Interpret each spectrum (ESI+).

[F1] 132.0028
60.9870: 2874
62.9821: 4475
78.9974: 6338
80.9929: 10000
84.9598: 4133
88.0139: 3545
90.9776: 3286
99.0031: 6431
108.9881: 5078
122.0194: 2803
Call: Likely metal adduct ion. Retention 1.0 min.

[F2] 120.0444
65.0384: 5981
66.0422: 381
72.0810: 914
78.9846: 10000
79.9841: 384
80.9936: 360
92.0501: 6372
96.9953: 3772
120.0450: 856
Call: The ion is C7H6NO+. Much of the strong signal is not assigned to this ion. Retention 1.7 min.

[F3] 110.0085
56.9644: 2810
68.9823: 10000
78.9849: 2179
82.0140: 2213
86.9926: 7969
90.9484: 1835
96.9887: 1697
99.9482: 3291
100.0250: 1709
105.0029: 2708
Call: Reads as magnesium adduct ion (MgC3H4NO2+). A better scan would help confirm this. Retention 2.0 min.

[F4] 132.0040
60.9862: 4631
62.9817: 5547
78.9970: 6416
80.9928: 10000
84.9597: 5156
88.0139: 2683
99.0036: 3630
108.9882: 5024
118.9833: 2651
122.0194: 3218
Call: Neutral losses: CO2 to 88.0139. Retention 1.0 min.

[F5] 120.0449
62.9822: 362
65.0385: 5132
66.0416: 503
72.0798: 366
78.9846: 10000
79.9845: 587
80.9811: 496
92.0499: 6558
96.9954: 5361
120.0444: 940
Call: The ion is C7H6NO+. Much of the strong signal is not assigned to this ion. Retention 1.4 min.

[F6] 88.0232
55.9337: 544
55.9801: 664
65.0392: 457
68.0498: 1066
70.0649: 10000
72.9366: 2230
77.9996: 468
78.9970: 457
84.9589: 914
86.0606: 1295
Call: Unassigned. Retention 0.7 min.

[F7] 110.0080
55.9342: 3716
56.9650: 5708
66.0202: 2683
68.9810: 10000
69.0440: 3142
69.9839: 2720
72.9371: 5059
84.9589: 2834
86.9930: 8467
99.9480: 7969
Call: Unknown. Retention 1.6 min.

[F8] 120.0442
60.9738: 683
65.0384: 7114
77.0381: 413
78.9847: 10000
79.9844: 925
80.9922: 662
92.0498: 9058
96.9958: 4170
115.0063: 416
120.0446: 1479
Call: The ion is C7H6NO+. Retention 0.8 min.
Peak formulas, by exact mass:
  65.0384 = C5H5+ (loss of C2HNO)
  77.0381 = C6H5+ (loss of HNCO)
  92.0498 = C6H6N+ (loss of CO)
  120.0446 = C7H6NO+ (precursor)

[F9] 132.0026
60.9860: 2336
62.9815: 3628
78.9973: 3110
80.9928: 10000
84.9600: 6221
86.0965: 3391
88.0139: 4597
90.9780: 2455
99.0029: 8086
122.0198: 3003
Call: Likely metal adduct ion. Retention 2.1 min.

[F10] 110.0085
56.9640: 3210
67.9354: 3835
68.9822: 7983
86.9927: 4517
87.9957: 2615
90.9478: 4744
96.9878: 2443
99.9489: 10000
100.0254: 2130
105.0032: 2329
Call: No annotation. Retention 1.6 min.

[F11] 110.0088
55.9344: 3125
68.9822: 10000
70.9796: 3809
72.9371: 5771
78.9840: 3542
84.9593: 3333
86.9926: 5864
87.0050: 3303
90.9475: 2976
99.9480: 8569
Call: Not annotated. Retention 1.7 min.

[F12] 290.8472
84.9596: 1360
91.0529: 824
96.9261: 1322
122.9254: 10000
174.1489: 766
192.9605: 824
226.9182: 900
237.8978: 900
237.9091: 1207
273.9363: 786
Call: Likely inorganic or metal-containing ion. Retention 2.3 min.

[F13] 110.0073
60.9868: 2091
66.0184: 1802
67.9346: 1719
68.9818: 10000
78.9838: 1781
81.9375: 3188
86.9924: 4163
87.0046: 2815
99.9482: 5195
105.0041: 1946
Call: Likely inorganic or metal-containing ion. A better scan would help confirm this. Retention 1.5 min.

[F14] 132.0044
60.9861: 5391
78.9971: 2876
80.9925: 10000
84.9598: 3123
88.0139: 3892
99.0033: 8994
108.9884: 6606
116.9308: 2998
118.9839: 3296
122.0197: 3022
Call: Neutral losses: CO2 to 88.0139. Retention 1.2 min.

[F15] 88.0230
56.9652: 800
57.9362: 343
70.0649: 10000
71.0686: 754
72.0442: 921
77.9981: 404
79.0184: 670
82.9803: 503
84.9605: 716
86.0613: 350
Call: No annotation. Retention 0.7 min.

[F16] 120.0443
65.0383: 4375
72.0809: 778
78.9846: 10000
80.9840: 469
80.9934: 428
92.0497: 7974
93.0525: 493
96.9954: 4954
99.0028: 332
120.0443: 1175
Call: The ion is C7H6NO+. Much of the strong signal is not assigned to this ion. Retention 0.8 min.

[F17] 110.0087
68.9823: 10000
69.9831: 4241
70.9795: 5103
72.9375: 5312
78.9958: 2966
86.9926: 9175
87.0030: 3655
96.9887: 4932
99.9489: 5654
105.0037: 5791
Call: No annotation. Retention 1.0 min.

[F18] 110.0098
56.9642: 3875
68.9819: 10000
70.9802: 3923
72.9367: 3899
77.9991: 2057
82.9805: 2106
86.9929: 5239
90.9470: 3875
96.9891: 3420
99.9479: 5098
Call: Likely inorganic or metal-containing ion. Retention 1.3 min.

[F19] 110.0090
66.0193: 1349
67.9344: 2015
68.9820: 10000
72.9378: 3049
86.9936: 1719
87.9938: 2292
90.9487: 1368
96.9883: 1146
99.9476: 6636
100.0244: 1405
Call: Neutral losses: CO2 to 66.0193. Retention 1.5 min.

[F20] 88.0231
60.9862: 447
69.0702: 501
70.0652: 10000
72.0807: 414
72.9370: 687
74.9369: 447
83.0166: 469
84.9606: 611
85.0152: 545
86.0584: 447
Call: Not annotated. Retention 0.8 min.

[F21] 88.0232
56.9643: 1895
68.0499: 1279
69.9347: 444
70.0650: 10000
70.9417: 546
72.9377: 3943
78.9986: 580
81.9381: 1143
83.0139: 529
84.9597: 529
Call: Unknown. Retention 1.6 min.

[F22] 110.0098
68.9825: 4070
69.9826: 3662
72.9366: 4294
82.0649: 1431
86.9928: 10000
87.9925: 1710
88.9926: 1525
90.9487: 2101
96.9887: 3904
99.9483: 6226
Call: Likely inorganic or metal-containing ion. Retention 1.4 min.

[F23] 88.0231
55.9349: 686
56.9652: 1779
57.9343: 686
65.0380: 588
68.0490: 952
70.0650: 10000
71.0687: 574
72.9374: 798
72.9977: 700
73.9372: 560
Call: No confident match or formula. Retention 1.9 min.

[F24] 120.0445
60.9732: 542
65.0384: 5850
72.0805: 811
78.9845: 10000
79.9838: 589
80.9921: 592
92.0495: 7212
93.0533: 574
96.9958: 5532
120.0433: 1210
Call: The ion is C7H6NO+. Much of the strong signal is not assigned to this ion. Retention 0.9 min.

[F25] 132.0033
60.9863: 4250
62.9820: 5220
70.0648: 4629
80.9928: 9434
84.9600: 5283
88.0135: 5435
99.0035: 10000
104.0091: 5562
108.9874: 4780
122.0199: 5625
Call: Likely metal adduct ion. Retention 2.1 min.

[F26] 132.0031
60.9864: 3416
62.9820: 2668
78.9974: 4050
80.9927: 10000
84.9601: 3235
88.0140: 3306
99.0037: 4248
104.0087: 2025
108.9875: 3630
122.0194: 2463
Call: Likely metal adduct ion. Retention 0.9 min.

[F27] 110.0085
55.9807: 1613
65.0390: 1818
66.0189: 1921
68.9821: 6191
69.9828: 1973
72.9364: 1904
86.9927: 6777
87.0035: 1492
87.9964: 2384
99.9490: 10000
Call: Neutral losses: CO2 to 66.0189. Retention 0.9 min.

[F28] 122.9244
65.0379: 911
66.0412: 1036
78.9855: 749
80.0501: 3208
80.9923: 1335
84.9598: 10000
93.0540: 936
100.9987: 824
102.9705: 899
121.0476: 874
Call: Unknown. Retention 2.2 min.

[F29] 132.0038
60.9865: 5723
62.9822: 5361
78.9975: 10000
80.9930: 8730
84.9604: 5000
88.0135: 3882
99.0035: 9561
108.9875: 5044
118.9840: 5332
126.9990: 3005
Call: Neutral losses: CO2 to 88.0135. Retention 1.2 min.

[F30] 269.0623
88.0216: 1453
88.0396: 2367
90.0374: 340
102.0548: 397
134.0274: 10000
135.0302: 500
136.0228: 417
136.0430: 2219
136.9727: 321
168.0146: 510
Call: [M+H]+ of C8H16N2O4S2; best candidate, uncertain: CNC(CSSCC(NC)C(=O)O)C(=O)O. Class: Carboxylic acids and derivatives. Retention 2.3 min.
Possible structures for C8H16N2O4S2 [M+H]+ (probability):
  CNC(CSSCC(NC)C(=O)O)C(=O)O (0.64)
  something else (0.36)
Peak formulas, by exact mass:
  88.0216 = C3H6NS+
  88.0396 = C3H6NO2+
  134.0274 = C4H8NO2S+
  136.0228 = C7H6NS+
  136.0430 = C4H10NO2S+
  168.0146 = C4H10NO2S2+

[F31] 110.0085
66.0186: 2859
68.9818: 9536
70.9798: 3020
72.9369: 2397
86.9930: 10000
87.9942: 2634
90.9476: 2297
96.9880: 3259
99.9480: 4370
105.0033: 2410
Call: Reads as magnesium adduct ion (MgC3H4NO2+). A better scan would help confirm this. Retention 2.0 min.

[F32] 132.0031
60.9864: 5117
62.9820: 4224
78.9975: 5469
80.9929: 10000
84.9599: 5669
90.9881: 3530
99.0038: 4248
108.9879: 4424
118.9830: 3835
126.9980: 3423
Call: Likely metal adduct ion. Retention 1.0 min.

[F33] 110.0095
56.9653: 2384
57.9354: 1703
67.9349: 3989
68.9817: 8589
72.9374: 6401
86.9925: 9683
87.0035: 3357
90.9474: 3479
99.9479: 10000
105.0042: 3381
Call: Likely inorganic or metal-containing ion. A better scan would help confirm this. Retention 1.3 min.

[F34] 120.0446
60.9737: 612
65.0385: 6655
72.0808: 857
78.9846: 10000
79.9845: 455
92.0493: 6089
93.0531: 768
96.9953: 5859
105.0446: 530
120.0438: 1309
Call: The ion is C7H6NO+. Much of the strong signal is not assigned to this ion. Retention 0.9 min.

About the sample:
Organism: Pseudomonas protegens
Instrument: maXis
Preparation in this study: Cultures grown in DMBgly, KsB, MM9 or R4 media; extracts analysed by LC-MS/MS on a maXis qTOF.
Strain: Pf5
Medium: DMBgly
Dataset: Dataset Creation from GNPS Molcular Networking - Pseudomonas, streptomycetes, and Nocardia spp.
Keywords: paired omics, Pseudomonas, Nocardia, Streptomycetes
